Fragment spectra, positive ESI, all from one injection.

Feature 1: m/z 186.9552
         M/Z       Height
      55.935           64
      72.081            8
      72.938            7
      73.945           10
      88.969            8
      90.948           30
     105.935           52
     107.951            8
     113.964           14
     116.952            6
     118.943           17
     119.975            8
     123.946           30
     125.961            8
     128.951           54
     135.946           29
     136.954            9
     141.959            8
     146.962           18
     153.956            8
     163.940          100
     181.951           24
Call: Likely inorganic or metal-containing ion. Estimated probability 0.80. RT = 0.6 min

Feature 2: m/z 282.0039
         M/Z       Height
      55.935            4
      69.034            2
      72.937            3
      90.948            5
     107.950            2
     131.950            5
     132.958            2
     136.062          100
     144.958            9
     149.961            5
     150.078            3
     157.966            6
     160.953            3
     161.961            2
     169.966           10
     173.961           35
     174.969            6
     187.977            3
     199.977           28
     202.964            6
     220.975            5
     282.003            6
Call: Likely inorganic or metal-containing ion. Estimated probability 0.65. RT = 0.7 min

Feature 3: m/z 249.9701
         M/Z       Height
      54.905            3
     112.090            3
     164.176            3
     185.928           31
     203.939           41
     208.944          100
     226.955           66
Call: Likely inorganic or metal-containing ion. Estimated probability 0.80. RT = 2.3 min

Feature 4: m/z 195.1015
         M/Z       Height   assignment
      67.055           17      C5H7+
      71.941           11
      79.054           16      C6H7+
      81.070           37      C6H9+
      91.054           12      C7H7+
      93.070           18      C7H9+
      95.086            9     C7H11+
     107.049          100 C7H7O+ (loss of C4H8O2)
     107.086           14 C8H11+ (loss of C3H4O3)
     112.967           27
     113.964            9
     117.070           11 C9H9+ (loss of C2H6O3)
     119.049           13 C8H7O+ (loss of C3H8O2)
     133.101           10 C10H13+ (loss of CH2O3)
     135.081           39 C9H11O+ (loss of C2H4O2)
     135.117           18
     149.133           18
     159.117           15
     163.076           87 C10H11O2+ (loss of CH4O)
     167.070           55 C9H11O3+ (loss of C2H4)
     180.079           18 C10H12O3+•
     195.102           88  precursor
Call: C11H15O3+; most likely C11H14O3 as [M+H]+. No structure assigned. Estimated probability 0.83. RT = 4.4 min.
Ranked candidates for C11H14O3 [M+H]+: 2,6-Dimethoxy-4-(1-propenyl)phenol, CC=Cc1cc(OC)c(O)c(OC)c1 (49%); none of these (51%)

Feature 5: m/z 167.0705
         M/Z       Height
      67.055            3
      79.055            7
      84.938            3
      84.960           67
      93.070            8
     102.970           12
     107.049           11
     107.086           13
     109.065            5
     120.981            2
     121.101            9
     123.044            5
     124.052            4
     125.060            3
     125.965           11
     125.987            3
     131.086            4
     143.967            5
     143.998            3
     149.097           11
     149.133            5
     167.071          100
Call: Ion formula C9H11O3+; adduct and structure open. Possibly formed in the source. RT = 4.5 min

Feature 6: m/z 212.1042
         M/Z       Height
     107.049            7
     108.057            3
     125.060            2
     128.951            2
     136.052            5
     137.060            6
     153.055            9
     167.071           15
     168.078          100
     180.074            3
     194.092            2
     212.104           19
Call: Tentative formulas, best first: C7H19NO4P+ (score 0.73, explains 75%). Assuming C7H19NO4P+: fragments: 168.078 C5H15NO3P+, 107.049 C7H7O+. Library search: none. RT = 4.7 min

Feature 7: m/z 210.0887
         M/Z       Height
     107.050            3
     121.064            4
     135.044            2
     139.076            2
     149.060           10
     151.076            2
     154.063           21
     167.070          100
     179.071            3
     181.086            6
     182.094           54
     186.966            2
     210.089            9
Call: Losses from the precursor: CO to 182.094. Tentative formulas, best first: C7H17NO4P+ (score 0.56, explains 90%). Assuming C7H17NO4P+: fragment formulas: 182.094 C6H17NO3P+, 154.063 C4H13NO3P+. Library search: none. RT = 4.7 min

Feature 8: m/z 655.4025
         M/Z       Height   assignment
      70.066           24     C4H8N+
      72.081            6    C4H10N+
      86.060           12    C4H8NO+
      86.097           16    C5H12N+
     113.853            2
     114.054            3
     141.174            2
     142.050            4   C6H8NO3+
     156.927            2
     183.113            9 C9H15N2O2+
     199.144            3
     211.109            3
     245.150           72 C11H21N2O4+
     280.167            3
     296.162            4
     296.197            6 C15H26N3O3+
     299.138            3
     342.161            6 C22H20N3O+
     342.203          100 C16H28N3O5+
     528.274            3
Call: Ion formula probably C31H55N6O9+. Estimated probability 0.59. RT = 5.4 min

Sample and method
MS platform: Q Exactive
Sample: material: Lettuce; extract: methanol-water 1:1; method: reverse phase C18, positive ESI, Q Exactive
Project: Burger ingredients common human diet
Repository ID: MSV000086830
